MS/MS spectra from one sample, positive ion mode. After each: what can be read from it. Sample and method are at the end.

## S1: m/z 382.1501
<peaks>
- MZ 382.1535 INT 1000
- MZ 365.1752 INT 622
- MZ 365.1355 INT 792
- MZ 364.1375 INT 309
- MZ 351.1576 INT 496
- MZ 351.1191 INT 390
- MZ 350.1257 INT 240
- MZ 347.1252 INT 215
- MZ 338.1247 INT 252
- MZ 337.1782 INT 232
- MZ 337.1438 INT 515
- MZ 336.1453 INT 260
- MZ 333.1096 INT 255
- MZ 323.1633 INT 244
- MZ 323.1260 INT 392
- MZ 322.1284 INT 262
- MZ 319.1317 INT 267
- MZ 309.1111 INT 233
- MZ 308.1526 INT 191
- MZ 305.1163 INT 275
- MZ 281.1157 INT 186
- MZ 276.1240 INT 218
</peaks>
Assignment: Reads as metal adduct ion. This scan alone may not settle the call. Confidence 0.71. Eluted at 3.3 min.

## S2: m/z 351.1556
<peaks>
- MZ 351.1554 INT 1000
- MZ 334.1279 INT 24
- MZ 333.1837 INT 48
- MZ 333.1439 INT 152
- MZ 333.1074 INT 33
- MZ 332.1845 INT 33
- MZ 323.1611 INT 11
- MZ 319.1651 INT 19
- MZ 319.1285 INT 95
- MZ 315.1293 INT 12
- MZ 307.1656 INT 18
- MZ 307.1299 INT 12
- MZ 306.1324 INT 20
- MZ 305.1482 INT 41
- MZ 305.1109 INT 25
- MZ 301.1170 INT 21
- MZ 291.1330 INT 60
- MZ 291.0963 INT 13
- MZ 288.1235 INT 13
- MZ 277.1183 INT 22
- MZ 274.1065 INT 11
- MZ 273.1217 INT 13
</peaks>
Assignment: Reads as metal adduct ion. Confidence 0.54. Eluted at 3.3 min.

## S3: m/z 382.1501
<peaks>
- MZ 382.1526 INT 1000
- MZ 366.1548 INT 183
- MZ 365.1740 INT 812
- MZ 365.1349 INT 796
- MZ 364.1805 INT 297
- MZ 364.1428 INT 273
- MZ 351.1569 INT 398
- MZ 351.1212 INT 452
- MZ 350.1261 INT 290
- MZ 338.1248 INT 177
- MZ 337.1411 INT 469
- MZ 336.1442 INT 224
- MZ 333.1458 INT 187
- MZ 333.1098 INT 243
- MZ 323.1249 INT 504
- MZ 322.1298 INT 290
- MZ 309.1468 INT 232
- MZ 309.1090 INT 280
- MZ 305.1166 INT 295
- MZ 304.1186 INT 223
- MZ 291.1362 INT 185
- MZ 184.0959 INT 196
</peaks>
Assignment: Reads as metal adduct ion. This scan alone may not settle the call. Confidence 0.71. Eluted at 3.3 min.

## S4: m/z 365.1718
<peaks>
- MZ 365.1705 INT 1000 [precursor]
- MZ 348.1430 INT 9 [C18H22NO6+ (loss of NH3)]
- MZ 347.1982 INT 13
- MZ 347.1591 INT 73 [C18H23N2O5+ (loss of H2O)]
- MZ 347.1220 INT 31
- MZ 337.1405 INT 12
- MZ 333.1817 INT 10
- MZ 333.1435 INT 50 [C17H21N2O5+ (loss of CH4O)]
- MZ 333.1062 INT 23
- MZ 332.1510 INT 9
- MZ 332.1091 INT 8
- MZ 320.1470 INT 9 [C17H22NO5+ (loss of CH3NO)]
- MZ 319.1658 INT 20
- MZ 319.1302 INT 22
- MZ 315.1309 INT 8
- MZ 305.1482 INT 16 [C16H21N2O4+ (loss of C2H4O2)]
- MZ 305.1106 INT 17
- MZ 291.1333 INT 17 [C15H19N2O4+ (loss of C3H6O2)]
- MZ 287.1371 INT 8 [C16H19N2O3+ (loss of C2H6O3)]
- MZ 277.1176 INT 14 [C14H17N2O4+ (loss of C4H8O2)]
- MZ 276.1231 INT 9
- MZ 260.1261 INT 9 [C15H18NO3+]
</peaks>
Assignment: Best ion formula, uncertain: C18H25N2O6+. This scan alone may not settle the call. Confidence 0.76. Eluted at 3.4 min.

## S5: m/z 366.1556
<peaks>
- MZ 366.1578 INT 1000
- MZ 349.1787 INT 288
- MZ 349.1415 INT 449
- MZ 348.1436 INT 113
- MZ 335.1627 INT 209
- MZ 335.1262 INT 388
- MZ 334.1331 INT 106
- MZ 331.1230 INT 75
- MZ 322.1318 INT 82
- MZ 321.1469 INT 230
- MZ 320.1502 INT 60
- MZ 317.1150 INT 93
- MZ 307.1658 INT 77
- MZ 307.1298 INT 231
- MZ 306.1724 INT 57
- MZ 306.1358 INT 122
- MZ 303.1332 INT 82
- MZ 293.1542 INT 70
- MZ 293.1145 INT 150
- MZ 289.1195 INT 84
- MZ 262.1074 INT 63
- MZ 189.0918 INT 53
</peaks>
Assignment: Reads as calcium adduct ion (CaC15H29NO5Na+). Confidence 0.69. Eluted at 3.5 min.

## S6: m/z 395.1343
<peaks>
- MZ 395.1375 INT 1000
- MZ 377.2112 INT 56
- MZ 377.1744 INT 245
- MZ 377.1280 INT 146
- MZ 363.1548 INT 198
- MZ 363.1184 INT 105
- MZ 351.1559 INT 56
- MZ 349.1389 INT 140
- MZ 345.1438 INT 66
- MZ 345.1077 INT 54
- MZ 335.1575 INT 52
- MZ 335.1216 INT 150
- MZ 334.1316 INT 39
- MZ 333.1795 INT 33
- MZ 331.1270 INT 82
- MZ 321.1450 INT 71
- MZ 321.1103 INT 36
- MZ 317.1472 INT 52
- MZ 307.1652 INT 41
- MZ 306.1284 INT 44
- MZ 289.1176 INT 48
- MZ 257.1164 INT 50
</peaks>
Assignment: Best ion formula, uncertain: C19H23O9+. This scan alone may not settle the call. Eluted at 3.5 min.

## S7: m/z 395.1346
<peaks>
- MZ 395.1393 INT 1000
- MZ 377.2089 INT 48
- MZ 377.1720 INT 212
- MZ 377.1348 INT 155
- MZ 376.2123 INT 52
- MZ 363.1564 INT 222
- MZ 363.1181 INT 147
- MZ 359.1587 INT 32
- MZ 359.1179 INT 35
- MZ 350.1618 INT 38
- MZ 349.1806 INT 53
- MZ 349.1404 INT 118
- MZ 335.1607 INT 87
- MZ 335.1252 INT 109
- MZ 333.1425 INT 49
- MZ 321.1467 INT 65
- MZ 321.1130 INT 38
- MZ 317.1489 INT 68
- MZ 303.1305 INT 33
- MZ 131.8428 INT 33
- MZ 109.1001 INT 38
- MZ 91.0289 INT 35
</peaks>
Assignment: Best ion formula, uncertain: C19H23O9+. This scan alone may not settle the call. Eluted at 3.5 min.

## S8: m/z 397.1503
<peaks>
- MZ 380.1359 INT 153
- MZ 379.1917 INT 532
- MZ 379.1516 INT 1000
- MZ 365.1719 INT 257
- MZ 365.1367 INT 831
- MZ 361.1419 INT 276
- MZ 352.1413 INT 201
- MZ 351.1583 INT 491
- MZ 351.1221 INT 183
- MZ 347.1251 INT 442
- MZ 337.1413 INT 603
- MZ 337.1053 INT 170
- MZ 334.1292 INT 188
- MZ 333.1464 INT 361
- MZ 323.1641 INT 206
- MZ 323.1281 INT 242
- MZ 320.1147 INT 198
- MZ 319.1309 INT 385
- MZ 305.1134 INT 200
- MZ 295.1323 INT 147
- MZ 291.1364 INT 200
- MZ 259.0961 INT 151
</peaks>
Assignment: Reads as metal adduct ion. Confidence 0.71. Eluted at 3.5 min.

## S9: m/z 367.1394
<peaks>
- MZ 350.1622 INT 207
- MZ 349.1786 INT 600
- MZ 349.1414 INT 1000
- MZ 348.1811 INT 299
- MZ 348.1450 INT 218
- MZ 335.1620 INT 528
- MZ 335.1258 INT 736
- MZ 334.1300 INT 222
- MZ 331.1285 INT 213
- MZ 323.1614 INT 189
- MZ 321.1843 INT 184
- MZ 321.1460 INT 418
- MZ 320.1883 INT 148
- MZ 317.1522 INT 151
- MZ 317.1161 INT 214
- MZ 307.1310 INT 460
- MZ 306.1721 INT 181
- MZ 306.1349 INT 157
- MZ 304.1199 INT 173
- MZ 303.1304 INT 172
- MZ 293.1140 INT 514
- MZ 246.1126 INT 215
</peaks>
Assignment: Reads as metal adduct ion. Confidence 0.51. Eluted at 3.6 min.

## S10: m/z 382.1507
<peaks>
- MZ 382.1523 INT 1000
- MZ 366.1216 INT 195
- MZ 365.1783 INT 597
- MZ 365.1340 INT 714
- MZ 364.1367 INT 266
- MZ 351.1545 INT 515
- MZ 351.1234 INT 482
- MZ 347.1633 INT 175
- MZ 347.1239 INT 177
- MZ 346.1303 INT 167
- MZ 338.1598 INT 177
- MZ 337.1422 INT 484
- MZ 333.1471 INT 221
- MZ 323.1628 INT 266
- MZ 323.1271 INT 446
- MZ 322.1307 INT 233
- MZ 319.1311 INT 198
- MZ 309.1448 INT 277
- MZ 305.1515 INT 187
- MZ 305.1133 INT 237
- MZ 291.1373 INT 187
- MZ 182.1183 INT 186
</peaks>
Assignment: Losses from the precursor: CO2 to 338.1598. No formula scored well. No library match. Eluted at 3.6 min.

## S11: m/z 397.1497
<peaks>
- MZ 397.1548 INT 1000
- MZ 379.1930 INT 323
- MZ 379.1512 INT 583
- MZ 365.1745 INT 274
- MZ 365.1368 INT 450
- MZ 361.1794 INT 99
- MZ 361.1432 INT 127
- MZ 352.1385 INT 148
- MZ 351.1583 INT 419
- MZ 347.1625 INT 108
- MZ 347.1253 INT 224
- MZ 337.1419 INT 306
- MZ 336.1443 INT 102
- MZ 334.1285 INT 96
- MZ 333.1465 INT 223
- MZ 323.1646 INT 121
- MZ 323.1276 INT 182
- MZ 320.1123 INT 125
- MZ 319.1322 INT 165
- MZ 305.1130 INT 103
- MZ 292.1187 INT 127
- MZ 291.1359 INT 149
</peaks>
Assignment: Reads as metal adduct ion. Confidence 0.71. Eluted at 3.7 min.

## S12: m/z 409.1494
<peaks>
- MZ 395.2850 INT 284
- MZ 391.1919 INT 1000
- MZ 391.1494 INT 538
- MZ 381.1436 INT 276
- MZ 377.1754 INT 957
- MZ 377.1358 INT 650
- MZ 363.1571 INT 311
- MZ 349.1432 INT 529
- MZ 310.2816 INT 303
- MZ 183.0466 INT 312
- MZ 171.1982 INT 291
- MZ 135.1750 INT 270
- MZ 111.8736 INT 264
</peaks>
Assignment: The ion is C20H25O9+. This scan alone may not settle the call. Eluted at 3.8 min.

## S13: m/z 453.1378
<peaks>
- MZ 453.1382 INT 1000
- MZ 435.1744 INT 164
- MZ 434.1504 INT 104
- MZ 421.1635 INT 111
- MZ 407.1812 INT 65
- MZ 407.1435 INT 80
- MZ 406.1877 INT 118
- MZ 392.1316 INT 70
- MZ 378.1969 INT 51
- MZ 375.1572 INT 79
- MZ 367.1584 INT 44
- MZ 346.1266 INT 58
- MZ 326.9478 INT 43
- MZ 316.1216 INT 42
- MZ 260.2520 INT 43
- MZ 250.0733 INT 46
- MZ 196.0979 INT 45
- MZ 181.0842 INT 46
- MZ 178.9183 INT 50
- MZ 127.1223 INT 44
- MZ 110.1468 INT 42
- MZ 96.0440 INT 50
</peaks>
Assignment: Low-mass fragments fit 127.1223 C7H15N2+, 96.0440 C5H6NO+. No formula scored well. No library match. Eluted at 3.8 min.

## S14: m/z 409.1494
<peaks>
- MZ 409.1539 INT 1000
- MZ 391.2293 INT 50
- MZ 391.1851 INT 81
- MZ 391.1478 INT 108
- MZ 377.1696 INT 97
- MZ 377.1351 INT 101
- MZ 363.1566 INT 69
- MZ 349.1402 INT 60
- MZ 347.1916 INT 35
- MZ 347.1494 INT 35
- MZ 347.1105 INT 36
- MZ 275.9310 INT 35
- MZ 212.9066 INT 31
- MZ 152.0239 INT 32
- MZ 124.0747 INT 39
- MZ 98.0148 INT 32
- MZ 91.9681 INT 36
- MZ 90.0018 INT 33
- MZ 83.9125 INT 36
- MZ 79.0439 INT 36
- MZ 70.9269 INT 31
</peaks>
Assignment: The ion is C20H25O9+. This scan alone may not settle the call. Eluted at 3.8 min.

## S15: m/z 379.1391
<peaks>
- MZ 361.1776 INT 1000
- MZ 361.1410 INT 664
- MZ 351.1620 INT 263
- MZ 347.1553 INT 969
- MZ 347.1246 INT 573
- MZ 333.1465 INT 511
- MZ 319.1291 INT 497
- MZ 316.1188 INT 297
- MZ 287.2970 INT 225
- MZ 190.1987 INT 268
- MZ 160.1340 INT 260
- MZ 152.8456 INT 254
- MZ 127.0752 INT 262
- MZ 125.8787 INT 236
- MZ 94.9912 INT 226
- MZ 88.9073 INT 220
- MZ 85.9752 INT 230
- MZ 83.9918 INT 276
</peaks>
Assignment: Best ion formula, uncertain: C19H23O8+. This scan alone may not settle the call. Eluted at 3.8 min.

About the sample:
Source given for the study: environmental samples
MS platform: Q Exactive
Study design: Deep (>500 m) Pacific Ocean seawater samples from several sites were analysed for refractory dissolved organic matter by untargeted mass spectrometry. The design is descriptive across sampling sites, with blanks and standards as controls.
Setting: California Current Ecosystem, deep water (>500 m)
Material: deep seawater dissolved organic matter
Project: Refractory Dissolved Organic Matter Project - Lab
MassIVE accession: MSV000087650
